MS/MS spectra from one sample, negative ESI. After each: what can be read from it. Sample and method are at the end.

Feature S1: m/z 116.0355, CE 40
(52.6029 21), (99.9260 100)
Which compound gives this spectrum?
Composition C4H6NO3-; not identified further. A better scan would help confirm this. The spectrum may be mixed. Observed at 4.0 min.

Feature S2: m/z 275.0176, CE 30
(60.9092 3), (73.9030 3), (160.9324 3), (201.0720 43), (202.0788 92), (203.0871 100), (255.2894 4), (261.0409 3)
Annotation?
Composition C6H12O10P-; not identified further. Some main peaks are unassigned, so the spectrum may be mixed. Observed at 4.0 min.

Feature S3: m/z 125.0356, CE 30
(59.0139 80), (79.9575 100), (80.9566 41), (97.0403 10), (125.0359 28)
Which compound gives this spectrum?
Best ion formula, uncertain: C5H5N2O2-. The spectrum may be mixed. Observed at 4.0 min.

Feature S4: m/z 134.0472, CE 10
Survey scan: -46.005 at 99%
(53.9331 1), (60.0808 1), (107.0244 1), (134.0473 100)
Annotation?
Composition C5H4N5-; not identified further. Observed at 4.0 min.

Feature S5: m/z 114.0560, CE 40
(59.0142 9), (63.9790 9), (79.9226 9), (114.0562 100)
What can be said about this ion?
Likely formula C5H9NO2 ([M-H]-, ion C5H8NO2-). Observed at 4.1 min.

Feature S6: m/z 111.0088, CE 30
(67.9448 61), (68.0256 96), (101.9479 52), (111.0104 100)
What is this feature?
Best ion formula, uncertain: C5H3O3-. Observed at 4.1 min.

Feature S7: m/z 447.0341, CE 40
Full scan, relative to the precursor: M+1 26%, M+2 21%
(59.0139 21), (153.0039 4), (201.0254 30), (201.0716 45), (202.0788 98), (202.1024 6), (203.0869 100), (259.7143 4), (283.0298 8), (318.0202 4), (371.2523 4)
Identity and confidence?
Low-mass fragments fit 59.0139 C2H3O2-. Observed at 4.2 min.

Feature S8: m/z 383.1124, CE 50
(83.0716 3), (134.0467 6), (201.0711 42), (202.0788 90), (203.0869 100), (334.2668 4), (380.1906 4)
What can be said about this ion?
Tentative formulas, best first: C21H19O7- 0.33; C21H24BrN2- 0.31. Observed at 4.2 min.

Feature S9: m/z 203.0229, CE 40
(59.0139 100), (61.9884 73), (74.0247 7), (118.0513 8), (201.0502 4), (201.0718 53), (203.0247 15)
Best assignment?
Low-mass fragments fit 74.0247 C2H4NO2-, 59.0139 C2H3O2-. The spectrum may be mixed. Observed at 4.2 min.

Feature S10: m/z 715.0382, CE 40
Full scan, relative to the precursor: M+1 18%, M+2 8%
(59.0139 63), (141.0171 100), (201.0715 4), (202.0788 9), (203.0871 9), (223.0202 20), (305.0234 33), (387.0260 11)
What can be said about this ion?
Likely salt cluster ion: C18H27O18Na8-. Observed at 4.3 min.

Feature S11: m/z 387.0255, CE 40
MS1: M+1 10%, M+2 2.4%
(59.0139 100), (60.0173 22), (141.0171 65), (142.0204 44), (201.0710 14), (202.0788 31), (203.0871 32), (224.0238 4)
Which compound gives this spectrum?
Likely salt cluster ion: C10H15O10Na4-. Observed at 4.3 min.

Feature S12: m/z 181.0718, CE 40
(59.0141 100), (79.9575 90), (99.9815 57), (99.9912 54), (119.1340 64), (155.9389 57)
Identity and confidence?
Likely formula C6H14O6 ([M-H]-, ion C6H13O6-). The spectrum may be mixed. Observed at 4.3 min.

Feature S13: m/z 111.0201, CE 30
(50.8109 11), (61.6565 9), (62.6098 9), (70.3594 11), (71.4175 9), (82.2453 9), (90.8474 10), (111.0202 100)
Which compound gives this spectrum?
Composition C4H3N2O2-; not identified further. A better scan would help confirm this. Observed at 4.4 min.

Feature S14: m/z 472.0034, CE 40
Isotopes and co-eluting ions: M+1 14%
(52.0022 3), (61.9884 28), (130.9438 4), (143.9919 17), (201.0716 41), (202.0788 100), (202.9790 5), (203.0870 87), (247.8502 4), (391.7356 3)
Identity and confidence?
Likely copper adduct ion: CuC14H16N3O10Na-. Observed at 4.4 min.

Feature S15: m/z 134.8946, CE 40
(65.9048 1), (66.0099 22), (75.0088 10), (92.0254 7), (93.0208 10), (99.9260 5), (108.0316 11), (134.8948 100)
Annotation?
No annotation. Observed at 4.4 min.

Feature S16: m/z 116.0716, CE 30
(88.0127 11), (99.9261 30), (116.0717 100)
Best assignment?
Composition C5H10NO2-; not identified further. A better scan would help confirm this. Observed at 4.5 min.

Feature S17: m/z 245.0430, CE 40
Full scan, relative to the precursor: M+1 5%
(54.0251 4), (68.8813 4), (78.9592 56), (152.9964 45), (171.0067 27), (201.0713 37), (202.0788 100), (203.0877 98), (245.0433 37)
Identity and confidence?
Composition C6H14O8P-; not identified further. Some main peaks are unassigned, so the spectrum may be mixed. Observed at 4.5 min.

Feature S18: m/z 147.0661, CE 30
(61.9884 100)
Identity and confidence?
Best ion formula, uncertain: C6H11O4-. Another ion of the same compound would help confirm this. Some main peaks are unassigned, so the spectrum may be mixed. The spectrum may be mixed. Observed at 4.5 min.

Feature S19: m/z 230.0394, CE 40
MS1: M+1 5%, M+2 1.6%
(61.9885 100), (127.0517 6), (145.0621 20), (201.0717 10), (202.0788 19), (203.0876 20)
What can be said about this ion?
Unknown. Observed at 4.5 min.

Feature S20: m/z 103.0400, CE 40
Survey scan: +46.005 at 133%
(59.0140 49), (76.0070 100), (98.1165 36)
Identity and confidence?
Composition C4H7O3-; not identified further. Observed at 4.6 min.

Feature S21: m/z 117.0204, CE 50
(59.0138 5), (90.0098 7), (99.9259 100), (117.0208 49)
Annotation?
Reads as inorganic or metal-containing ion. The spectrum may be mixed. Observed at 4.6 min.

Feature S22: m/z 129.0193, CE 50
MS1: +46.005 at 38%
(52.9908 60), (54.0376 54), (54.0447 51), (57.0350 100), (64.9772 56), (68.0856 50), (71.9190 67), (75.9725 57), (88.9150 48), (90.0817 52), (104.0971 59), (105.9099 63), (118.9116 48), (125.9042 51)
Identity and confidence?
Likely formula C5H6O4 ([M-H]-, ion C5H5O4-). Some main peaks are unassigned, so the spectrum may be mixed. Observed at 4.6 min.

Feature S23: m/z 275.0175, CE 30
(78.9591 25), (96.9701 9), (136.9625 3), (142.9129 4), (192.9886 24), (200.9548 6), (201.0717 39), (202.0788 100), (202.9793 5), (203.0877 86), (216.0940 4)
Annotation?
Composition C6H12O10P-; not identified further. Some main peaks are unassigned, so the spectrum may be mixed. The spectrum may be mixed. Observed at 4.6 min.

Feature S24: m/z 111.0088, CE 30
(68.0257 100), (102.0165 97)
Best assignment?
Best ion formula, uncertain: C5H3O3-. Another ion of the same compound would help confirm this. Observed at 4.7 min.

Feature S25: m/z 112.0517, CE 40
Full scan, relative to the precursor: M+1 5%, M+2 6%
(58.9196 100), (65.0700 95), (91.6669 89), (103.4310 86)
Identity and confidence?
Composition C4H6N3O-; not identified further. A better scan would help confirm this. Some main peaks are unassigned, so the spectrum may be mixed. Observed at 4.7 min.

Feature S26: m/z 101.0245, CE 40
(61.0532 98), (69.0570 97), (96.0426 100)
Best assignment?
Best ion formula, uncertain: C4H5O3-. The spectrum may be mixed. Observed at 4.7 min.

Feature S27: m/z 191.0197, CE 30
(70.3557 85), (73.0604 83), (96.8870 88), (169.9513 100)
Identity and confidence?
Best ion formula, uncertain: C6H7O7-. Some main peaks are unassigned, so the spectrum may be mixed. Observed at 4.7 min.

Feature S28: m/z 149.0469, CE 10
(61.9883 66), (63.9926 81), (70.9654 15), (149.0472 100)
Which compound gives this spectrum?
Best ion formula, uncertain: C6H5N4O-. The spectrum may be mixed. Observed at 4.8 min.

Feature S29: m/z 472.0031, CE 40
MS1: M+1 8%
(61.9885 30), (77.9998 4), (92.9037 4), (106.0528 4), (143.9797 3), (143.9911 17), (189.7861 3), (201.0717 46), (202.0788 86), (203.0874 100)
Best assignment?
Likely copper adduct ion: CuC14H16N3O10Na-. Observed at 5.0 min.

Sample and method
Acquired on: Thermo Orbitrap Exploris 120
Preparation in this study: 25 mg colon homogenized in 80% methanol, extracted at -20°C, dried, reconstituted; HILIC (Atlantis BEH Z-HILIC) LC-MS on Orbitrap Exploris 120, negative ESI, m/z 70-1050; pooled QC.
Sample: method: QC scan range m/z 70-1050; run type: pooled QC; material: Colon; chromatography: HILIC; Atlantis Premier BEH Z-HILIC Column (2.1 × 100 mm, 1.7 μm)
Dataset: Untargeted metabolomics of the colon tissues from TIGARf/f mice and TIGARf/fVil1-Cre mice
